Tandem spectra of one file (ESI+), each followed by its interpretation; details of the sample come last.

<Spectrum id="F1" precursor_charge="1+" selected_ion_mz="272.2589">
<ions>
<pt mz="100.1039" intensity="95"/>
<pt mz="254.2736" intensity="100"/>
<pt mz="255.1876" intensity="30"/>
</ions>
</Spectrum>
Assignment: The ion is C16H34NO2+. This scan alone may not settle the call. Some main peaks are unassigned, so the spectrum may be mixed. Retention 5.5 min.

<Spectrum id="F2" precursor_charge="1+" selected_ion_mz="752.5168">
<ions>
<pt mz="121.0650" intensity="20" annotation="C8H9O+"/>
<pt mz="131.0706" intensity="9" annotation="C6H11O3+"/>
<pt mz="133.0863" intensity="100" annotation="C6H13O3+"/>
<pt mz="147.0808" intensity="19" annotation="C10H11O+"/>
<pt mz="149.0965" intensity="8" annotation="C10H13O+"/>
<pt mz="165.0915" intensity="24" annotation="C10H13O2+"/>
<pt mz="175.0971" intensity="7" annotation="C8H15O4+"/>
<pt mz="177.1126" intensity="24" annotation="C8H17O4+"/>
<pt mz="191.1072" intensity="6" annotation="C12H15O2+"/>
<pt mz="209.1178" intensity="8" annotation="C12H17O3+"/>
<pt mz="233.1906" intensity="64" annotation="C16H25O+"/>
<pt mz="259.2064" intensity="9" annotation="C18H27O+"/>
<pt mz="277.2169" intensity="95" annotation="C18H29O2+"/>
<pt mz="321.2435" intensity="7" annotation="C20H33O3+"/>
</ions>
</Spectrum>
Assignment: Tentatively CC(C)(C)CC(C)(C)c1ccc(OCCOCCOCCOCCOCCOCCOCCOCCOCCOCCOCCOCCO)cc1 or a related isomer (C38H70O13, [M+NH4]+). Retention 5.5 min.
Ranked candidates for C38H70O13 [M+NH4]+: CC(C)(C)CC(C)(C)c1ccc(OCCOCCOCCOCCOCCOCCOCCOCCOCCOCCOCCOCCO)cc1, p=0.42 | CCCCCCCCc1ccc(OCCOCCOCCOCCOCCOCCOCCOCCOCCOCCOCCOCCO)cc1, p=0.17 | something else, p=0.41

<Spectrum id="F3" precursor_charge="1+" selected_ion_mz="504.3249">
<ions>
<pt mz="319.1102" intensity="9" annotation="C17H20O4P+"/>
<pt mz="375.1729" intensity="100" annotation="C21H28O4P+"/>
<pt mz="431.2360" intensity="52" annotation="C25H36O4P+"/>
<pt mz="487.2988" intensity="11" annotation="C29H44O4P+"/>
</ions>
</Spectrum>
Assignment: Best ion formula, uncertain: C29H47NO4P+. Retention 5.5 min.
Ranked candidates for C29H43O4P [M+NH4]+: CC(C)(C)c1cc2c(c(C(C)(C)C)c1)OP(=O)(O)Oc1c(cc(C(C)(C)C)cc1C(C)(C)C)C2, p=0.47 | something else, p=0.53

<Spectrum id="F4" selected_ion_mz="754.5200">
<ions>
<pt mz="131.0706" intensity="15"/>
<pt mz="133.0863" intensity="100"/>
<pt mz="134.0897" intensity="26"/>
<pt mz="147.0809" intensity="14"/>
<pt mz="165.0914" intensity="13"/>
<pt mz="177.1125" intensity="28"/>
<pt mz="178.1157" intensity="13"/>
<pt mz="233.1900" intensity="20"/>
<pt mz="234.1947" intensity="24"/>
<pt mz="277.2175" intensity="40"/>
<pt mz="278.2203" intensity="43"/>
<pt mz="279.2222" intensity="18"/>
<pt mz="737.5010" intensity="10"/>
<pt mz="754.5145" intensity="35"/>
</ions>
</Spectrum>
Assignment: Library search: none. No formula scored well. By mass alone: 133.0863 C6H13O3+, 131.0706 C6H11O3+. Commonly read as 133.0863 (polyethylene glycol unit), though other structures fit. Retention 5.6 min.

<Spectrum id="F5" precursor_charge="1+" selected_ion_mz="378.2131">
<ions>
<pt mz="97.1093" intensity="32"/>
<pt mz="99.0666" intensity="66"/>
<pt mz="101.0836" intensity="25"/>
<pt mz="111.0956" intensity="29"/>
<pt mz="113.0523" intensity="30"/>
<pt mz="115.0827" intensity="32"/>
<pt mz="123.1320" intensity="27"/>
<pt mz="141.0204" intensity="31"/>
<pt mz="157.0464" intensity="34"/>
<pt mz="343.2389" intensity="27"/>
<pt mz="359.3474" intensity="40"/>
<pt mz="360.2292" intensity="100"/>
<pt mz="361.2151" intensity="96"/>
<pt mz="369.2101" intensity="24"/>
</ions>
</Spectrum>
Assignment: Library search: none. No formula scored well. By mass alone: 99.0666 C3H7N4+. Retention 5.6 min.

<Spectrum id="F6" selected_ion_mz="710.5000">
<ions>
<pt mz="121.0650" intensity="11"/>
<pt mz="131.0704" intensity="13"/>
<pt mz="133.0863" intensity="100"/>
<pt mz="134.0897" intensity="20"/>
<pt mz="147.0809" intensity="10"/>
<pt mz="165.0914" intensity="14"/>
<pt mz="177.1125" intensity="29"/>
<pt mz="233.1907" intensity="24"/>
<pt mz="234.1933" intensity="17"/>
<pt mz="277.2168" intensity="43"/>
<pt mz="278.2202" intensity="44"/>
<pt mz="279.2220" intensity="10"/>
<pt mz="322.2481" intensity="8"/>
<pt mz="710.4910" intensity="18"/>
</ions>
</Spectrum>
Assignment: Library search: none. No formula scored well. By mass alone: 133.0863 C6H13O3+, 131.0704 C6H11O3+, 121.0650 C8H9O+. Commonly read as 133.0863 (polyethylene glycol unit), though other structures fit. Retention 5.7 min.

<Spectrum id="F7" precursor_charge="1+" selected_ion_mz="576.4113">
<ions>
<pt mz="121.0651" intensity="25" annotation="C8H9O+"/>
<pt mz="131.0707" intensity="6" annotation="C6H11O3+"/>
<pt mz="133.0863" intensity="100" annotation="C6H13O3+"/>
<pt mz="147.0809" intensity="14" annotation="C10H11O+"/>
<pt mz="165.0915" intensity="41" annotation="C10H13O2+"/>
<pt mz="177.1127" intensity="30" annotation="C8H17O4+"/>
<pt mz="191.1070" intensity="7" annotation="C12H15O2+"/>
<pt mz="209.1178" intensity="18" annotation="C12H17O3+"/>
<pt mz="233.1906" intensity="49" annotation="C16H25O+"/>
<pt mz="259.2063" intensity="7" annotation="C18H27O+"/>
<pt mz="277.2169" intensity="99" annotation="C18H29O2+"/>
<pt mz="321.2434" intensity="12"/>
<pt mz="447.2602" intensity="14" annotation="C22H39O9+"/>
<pt mz="559.3855" intensity="8" annotation="C30H55O9+"/>
</ions>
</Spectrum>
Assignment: Tentatively Anapoe-X-114, CC(C)(C)CC(C)(C)c1ccc(OCCOCCOCCOCCOCCOCCOCCOCCO)cc1 (C30H54O9, [M+NH4]+). Class: Benzene and substituted derivatives. Retention 5.8 min.
Ranked candidates for C30H54O9 [M+NH4]+: Anapoe-X-114, CC(C)(C)CC(C)(C)c1ccc(OCCOCCOCCOCCOCCOCCOCCOCCO)cc1, p=0.61 | something else, p=0.39

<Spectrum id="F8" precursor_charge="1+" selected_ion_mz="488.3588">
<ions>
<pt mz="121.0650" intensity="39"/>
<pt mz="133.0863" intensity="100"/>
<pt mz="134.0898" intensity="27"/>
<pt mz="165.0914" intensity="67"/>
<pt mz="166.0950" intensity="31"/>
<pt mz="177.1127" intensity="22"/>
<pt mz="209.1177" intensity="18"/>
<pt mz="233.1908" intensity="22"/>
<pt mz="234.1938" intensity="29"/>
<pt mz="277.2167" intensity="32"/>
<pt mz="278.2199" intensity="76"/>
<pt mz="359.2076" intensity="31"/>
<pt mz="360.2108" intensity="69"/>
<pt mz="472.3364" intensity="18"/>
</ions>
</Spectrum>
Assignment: Tentatively CC(C)(C)CC(C)(C)c1ccc(OCCOCCOCCOCCOCCOCCO)cc1 (C26H46O7, [M+NH4]+). Retention 6.1 min.

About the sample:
Sample origin: Homo sapiens
Mass spectrometer: LTQ Velos ETD
Method: LC-MS/MS lipidomics, positive mode
Material: blood plasma
Data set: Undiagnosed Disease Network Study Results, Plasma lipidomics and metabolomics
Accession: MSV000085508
